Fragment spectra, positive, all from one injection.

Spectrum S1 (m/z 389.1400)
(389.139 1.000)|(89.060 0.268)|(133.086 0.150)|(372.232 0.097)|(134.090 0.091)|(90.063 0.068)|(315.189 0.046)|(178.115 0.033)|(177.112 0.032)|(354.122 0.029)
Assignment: Low-mass fragments fit 133.086 C6H13O3+, 89.060 C4H9O2+. Commonly read as 133.086 (polyethylene glycol unit), 89.060 (polyethylene glycol unit), though other structures fit. tR 218 s.

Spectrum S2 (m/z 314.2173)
(103.075 1.000) <C5H11O2+ from *CCOCCOC>|(89.060 0.672) <C4H9O2+>|(297.191 0.493) <C13H29O7+>|(133.086 0.466) <C6H13O3+>|(147.102 0.313) <C7H15O3+ from *CCOCCOCCOC>|(177.112 0.130)|(253.165 0.032)|(209.138 0.029)
Assignment: Likely hexaethylene glycol monomethyl ether, COCCOCCOCCOCCOCCOCCO (C13H28O7, [M+NH4]+). Estimated probability 0.80. tR 220 s.
Candidates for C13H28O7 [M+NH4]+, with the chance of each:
- hexaethylene glycol monomethyl ether, COCCOCCOCCOCCOCCOCCO: 80%
- not listed: 20%

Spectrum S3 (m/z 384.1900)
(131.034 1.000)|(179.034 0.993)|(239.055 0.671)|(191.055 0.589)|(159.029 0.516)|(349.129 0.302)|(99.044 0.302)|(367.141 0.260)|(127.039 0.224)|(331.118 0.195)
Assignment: Low-mass fragments fit 159.029 C6H7O5+, 131.034 C5H7O4+, 127.039 C6H7O3+, 99.044 C5H7O2+. tR 225 s.

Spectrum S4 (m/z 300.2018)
(87.044 1.000) <C4H7O2+>|(219.123 0.242) <C10H19O5+>|(131.070 0.181) <C6H11O3+>|(237.134 0.082) <C10H21O6+>
Assignment: Tentatively Hexaethylene glycol, OCCOCCOCCOCCOCCOCCO (C12H26O7, [M+NH4]+). Estimated probability 0.61. tR 220 s.
Candidates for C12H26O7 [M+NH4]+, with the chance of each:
- Hexaethylene glycol, OCCOCCOCCOCCOCCOCCO: 61%
- not listed: 39%

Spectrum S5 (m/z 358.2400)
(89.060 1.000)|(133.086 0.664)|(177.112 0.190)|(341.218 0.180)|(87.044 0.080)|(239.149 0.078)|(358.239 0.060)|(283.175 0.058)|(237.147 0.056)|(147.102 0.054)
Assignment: Low-mass fragments fit 147.102 C7H15O3+, 133.086 C6H13O3+, 89.060 C4H9O2+, 87.044 C4H7O2+. Commonly read as 133.086 (polyethylene glycol unit), 89.060 (polyethylene glycol unit), though other structures fit. tR 224 s.

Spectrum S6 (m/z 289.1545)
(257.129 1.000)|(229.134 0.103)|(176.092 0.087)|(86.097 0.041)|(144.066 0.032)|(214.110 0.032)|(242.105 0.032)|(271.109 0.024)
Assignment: Formula candidates: C16H21N2O3+, score 0.82. The first would be C16H20N2O3 as [M+H]+. Assuming C16H21N2O3+: peaks explained: 257.129 C15H17N2O2+, 229.134 C14H17N2O+, 86.097 C5H12N+. Losses from the precursor: CH4O to 257.129, C2H4O2 to 229.134. tR 218 s.

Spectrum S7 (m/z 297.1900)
(103.076 1.000) <C5H11O2+>|(89.060 0.889) <C4H9O2+>|(133.086 0.401) <C6H13O3+>|(147.102 0.153) <C7H15O3+>|(103.039 0.136) <C4H7O3+>|(265.141 0.097)|(87.044 0.073) <C4H7O2+>|(177.112 0.070) <C8H17O4+>|(297.189 0.069) <C13H29O7+ (precursor)>|(104.042 0.065)
Assignment: Tentatively hexaethylene glycol monomethyl ether, COCCOCCOCCOCCOCCOCCO (C13H28O7, [M+H]+). Estimated probability 0.53. tR 217 s.
Candidates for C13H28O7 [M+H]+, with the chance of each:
- hexaethylene glycol monomethyl ether, COCCOCCOCCOCCOCCOCCO: 53%
- not listed: 47%

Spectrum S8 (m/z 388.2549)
(89.060 1.000) <C4H9O2+ from *CCOCCO>|(133.086 0.664) <C6H13O3+ from *CCOCCOCCO>|(371.228 0.255) <C16H35O9+>|(177.113 0.178) <C8H17O4+ from *CCOCCOCCOCCO>|(335.113 0.105)|(353.124 0.099)|(307.117 0.084)|(289.107 0.069)|(325.129 0.058)|(137.023 0.051) <C7H5O3+>
Assignment: Likely Octaethylene glycol, OCCOCCOCCOCCOCCOCCOCCOCCO (C16H34O9, [M+NH4]+). Estimated probability 0.88. tR 220 s.
Candidates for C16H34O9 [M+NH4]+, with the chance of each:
- Octaethylene glycol, OCCOCCOCCOCCOCCOCCOCCOCCO: 88%
- not listed: 12%

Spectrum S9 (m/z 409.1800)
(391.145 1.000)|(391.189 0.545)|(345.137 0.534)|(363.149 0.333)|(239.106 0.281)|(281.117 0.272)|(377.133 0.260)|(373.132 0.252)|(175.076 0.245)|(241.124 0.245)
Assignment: Unknown. tR 216 s.

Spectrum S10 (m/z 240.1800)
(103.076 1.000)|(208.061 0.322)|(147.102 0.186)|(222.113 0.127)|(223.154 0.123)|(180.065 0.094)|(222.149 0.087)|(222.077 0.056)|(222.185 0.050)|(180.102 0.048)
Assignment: Losses from the precursor: NH3 to 223.154. tR 226 s.

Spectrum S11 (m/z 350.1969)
(350.197 1.000) <C19H28NO5+ (precursor)>|(332.186 0.168) <C19H26NO4+>|(318.149 0.061)|(332.153 0.043)|(124.076 0.025) <C7H10NO+>|(122.096 0.023) <C8H12N+>|(332.224 0.022)|(219.077 0.017)|(333.143 0.017)|(123.081 0.017) <C8H11O+>
Assignment: Ion formula probably C19H28NO5+. This scan alone may not settle the call. Estimated probability 0.80. tR 221 s.

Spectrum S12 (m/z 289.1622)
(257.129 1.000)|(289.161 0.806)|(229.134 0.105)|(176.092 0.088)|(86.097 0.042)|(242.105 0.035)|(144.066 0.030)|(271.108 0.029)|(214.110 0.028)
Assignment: Ion formula C12H26NaO6+; adduct and structure open. Another ion of the same compound would help confirm this. Some main peaks are unassigned, so the spectrum may be mixed. tR 218 s.

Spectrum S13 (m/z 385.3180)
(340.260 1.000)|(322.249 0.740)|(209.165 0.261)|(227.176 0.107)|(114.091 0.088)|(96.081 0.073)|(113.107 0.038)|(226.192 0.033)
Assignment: Formula candidates: C20H41N4O3+, score 0.69. The first would be C20H40N4O3 as [M+H]+. Assuming C20H41N4O3+: fragments: 340.260 C18H34N3O3+, 322.249 C18H32N3O2+, 227.176 C12H23N2O2+, 209.165 C12H21N2O+, 114.091 C6H12NO+, 96.081 C6H10N+. Losses from the precursor: C2H7N to 340.260. tR 224 s.

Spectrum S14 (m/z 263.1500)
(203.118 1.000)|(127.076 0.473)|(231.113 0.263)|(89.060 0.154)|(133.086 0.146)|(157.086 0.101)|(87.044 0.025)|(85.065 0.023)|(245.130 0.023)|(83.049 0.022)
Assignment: Ion formula C12H23O6+; adduct and structure open. tR 221 s.

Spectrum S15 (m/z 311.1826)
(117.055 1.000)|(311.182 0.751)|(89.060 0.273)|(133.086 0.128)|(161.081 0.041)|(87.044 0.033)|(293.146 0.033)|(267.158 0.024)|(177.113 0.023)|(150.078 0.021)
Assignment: Low-mass fragments fit 133.086 C6H13O3+, 117.055 C5H9O3+, 89.060 C4H9O2+. Commonly read as 89.060 (polyethylene glycol unit), though other structures fit. tR 223 s.

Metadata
Source given for the study: environmental samples
Acquired on: Q Exactive
Preparation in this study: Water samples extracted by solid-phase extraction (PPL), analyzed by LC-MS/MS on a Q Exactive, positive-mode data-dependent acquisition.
Setting: coral reef, Moorea
Material: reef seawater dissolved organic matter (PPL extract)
Extract: solid-phase extraction (PPL)
Data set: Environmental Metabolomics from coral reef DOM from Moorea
